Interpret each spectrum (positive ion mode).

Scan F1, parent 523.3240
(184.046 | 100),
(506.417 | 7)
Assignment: The ion is C27H48NaO8+. A better scan would help confirm this. Some main peaks are unassigned, so the spectrum may be mixed. Elutes at 17.0 min.

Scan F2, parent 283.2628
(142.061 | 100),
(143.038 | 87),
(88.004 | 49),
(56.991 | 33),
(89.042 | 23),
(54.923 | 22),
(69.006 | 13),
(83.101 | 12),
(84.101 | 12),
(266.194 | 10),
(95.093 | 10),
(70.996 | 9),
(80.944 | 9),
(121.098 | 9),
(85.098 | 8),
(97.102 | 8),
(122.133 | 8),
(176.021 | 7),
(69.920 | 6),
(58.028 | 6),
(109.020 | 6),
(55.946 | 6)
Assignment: Ion formula probably C18H35O2+. This ion alone may not settle the call. Some main peaks are unassigned, so the spectrum may be mixed. Elutes at 17.1 min.

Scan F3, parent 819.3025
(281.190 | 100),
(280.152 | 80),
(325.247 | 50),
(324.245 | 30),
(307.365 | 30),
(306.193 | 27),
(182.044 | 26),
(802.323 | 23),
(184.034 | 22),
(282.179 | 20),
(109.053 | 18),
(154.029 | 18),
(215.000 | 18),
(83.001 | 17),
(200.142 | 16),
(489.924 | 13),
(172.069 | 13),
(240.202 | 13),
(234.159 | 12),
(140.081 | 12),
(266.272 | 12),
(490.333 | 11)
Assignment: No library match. No formula scored well. Elutes at 17.1 min.

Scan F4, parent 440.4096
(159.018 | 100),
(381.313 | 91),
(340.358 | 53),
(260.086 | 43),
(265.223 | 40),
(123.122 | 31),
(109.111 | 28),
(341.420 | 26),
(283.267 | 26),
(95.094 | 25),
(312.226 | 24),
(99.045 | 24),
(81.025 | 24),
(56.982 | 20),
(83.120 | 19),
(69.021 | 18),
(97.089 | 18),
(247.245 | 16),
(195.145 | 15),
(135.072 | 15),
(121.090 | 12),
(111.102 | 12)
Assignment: Ion formula probably C27H54NO3+. A better scan would help confirm this. Some main peaks are unassigned, so the spectrum may be mixed. Elutes at 17.1 min.

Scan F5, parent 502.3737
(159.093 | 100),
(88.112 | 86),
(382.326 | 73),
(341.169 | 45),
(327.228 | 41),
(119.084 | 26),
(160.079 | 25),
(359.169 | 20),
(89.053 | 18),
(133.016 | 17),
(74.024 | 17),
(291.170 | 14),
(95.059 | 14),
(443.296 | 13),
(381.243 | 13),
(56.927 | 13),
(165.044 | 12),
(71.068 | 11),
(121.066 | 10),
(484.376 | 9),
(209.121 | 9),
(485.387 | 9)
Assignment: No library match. No formula scored well. Elutes at 17.1 min.

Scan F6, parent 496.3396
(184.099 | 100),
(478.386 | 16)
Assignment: Ion formula probably C24H51NO7P+. A better scan would help confirm this. Some main peaks are unassigned, so the spectrum may be mixed. Elutes at 17.1 min.

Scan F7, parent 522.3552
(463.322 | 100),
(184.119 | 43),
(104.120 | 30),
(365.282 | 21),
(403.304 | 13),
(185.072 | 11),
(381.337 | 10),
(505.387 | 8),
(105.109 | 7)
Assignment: Ion formula probably C26H53NO7P+. Elutes at 17.1 min.

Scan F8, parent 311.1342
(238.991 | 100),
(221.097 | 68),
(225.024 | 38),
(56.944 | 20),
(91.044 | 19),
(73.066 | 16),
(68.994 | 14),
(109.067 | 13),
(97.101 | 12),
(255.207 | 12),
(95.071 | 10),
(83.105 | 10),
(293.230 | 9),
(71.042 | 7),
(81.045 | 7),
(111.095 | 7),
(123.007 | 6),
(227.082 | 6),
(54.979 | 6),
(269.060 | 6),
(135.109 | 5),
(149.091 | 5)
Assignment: Reads as metal adduct ion. A better scan would help confirm this. Confidence 0.85. Elutes at 17.1 min.

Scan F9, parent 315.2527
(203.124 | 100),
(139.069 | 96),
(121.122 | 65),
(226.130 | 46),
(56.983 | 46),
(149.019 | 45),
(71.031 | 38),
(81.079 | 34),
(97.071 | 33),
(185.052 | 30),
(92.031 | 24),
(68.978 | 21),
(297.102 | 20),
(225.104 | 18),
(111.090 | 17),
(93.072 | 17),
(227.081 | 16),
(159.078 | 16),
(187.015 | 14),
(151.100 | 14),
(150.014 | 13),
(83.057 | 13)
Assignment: The ion is C18H35O4+. A better scan would help confirm this. Some main peaks are unassigned, so the spectrum may be mixed. Elutes at 17.1 min.

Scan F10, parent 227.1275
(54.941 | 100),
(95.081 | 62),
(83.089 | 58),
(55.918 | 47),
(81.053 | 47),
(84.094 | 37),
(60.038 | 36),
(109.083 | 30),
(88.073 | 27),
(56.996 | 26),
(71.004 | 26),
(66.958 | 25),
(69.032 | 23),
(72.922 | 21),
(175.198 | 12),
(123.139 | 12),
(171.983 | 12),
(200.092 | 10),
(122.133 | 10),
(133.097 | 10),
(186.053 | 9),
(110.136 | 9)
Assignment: The ion is C12H19O4+. A better scan would help confirm this. Some main peaks are unassigned, so the spectrum may be mixed. Elutes at 17.1 min.

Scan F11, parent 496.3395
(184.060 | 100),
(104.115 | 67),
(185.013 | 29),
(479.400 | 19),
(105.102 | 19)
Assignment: Ion formula probably C24H51NO7P+. Some main peaks are unassigned, so the spectrum may be mixed. Elutes at 17.1 min.

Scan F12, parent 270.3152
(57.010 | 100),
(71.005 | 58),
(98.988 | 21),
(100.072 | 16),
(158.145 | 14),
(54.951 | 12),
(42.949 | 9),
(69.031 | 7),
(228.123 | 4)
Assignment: Ion formula probably C18H40N+. A better scan would help confirm this. Some main peaks are unassigned, so the spectrum may be mixed. Elutes at 17.1 min.

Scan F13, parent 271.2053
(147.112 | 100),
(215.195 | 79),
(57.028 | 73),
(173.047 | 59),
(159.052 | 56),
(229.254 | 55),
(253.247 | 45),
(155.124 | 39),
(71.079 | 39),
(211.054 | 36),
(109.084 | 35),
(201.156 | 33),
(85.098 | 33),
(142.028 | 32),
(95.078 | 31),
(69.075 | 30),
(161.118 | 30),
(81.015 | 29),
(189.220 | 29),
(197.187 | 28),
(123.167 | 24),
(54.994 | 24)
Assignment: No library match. No formula scored well. Elutes at 17.1 min.

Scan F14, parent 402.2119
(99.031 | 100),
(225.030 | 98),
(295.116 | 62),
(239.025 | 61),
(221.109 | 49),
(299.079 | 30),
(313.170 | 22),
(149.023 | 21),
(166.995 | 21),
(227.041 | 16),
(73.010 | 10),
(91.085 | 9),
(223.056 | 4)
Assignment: Reads as siloxane background ion. A better scan would help confirm this. Confidence 0.93. Elutes at 17.1 min.

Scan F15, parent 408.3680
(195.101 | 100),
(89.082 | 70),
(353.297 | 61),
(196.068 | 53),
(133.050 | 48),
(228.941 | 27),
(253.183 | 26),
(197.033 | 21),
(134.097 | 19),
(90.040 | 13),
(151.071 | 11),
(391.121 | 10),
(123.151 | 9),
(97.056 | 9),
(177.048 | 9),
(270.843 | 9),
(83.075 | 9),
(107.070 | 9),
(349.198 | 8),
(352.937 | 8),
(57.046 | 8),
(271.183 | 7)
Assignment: The ion is C22H50NO5+. A better scan would help confirm this. Elutes at 17.1 min.

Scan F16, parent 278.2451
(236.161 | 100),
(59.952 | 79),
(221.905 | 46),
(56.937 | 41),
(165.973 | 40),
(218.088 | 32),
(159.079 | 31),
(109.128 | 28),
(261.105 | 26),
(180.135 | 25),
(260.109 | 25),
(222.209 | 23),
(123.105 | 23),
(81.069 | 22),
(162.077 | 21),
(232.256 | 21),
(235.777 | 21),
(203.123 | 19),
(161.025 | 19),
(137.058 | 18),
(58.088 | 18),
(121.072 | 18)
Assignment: Ion formula probably C16H33NNaO+. This ion alone may not settle the call. Some main peaks are unassigned, so the spectrum may be mixed. Elutes at 17.1 min.

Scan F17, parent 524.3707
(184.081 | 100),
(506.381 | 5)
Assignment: The ion is C26H55NO7P+. Elutes at 17.1 min.

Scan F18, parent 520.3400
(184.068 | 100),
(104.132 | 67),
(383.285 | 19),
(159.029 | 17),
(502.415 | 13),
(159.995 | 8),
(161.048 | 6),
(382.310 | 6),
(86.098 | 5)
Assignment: Ion formula probably C26H51NO7P+. Some main peaks are unassigned, so the spectrum may be mixed. Elutes at 17.1 min.

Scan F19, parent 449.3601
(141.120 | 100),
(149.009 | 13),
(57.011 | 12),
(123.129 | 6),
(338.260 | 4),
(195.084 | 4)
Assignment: The ion is C26H50NaO4+. This ion alone may not settle the call. Some main peaks are unassigned, so the spectrum may be mixed. Elutes at 17.1 min.

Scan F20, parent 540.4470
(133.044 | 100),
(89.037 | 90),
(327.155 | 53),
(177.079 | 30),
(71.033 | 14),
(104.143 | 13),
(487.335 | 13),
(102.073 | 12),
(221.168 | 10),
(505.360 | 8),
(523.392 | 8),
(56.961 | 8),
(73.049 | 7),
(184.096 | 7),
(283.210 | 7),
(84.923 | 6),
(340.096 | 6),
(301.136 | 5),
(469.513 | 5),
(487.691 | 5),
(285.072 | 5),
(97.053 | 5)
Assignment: The ion is C28H62NO8+. A better scan would help confirm this. Some main peaks are unassigned, so the spectrum may be mixed. Elutes at 17.1 min.

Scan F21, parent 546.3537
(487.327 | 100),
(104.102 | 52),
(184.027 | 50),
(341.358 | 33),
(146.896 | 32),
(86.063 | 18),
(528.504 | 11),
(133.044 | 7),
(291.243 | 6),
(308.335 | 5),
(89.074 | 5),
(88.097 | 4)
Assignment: Ion formula probably C26H54NNaO7P+. Some main peaks are unassigned, so the spectrum may be mixed. Elutes at 17.1 min.

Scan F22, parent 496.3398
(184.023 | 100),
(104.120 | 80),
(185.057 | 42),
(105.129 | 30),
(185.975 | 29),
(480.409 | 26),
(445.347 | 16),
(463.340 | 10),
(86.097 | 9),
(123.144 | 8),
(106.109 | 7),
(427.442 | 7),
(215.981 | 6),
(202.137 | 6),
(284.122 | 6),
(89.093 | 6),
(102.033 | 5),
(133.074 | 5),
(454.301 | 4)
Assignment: Ion formula probably C24H51NO7P+. Some main peaks are unassigned, so the spectrum may be mixed. Elutes at 17.1 min.

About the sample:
Species: Homo sapiens
Acquired on: Orbitrap Eclipse
Study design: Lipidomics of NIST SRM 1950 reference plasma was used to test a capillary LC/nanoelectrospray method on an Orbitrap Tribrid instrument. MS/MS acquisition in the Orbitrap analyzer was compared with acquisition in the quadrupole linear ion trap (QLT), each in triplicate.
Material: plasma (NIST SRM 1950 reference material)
Method: MS/MS in quadrupole linear ion trap
Dataset: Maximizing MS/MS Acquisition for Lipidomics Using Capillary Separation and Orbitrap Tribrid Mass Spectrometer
Tags: lipidomics, nanoLC, tribrid instrument
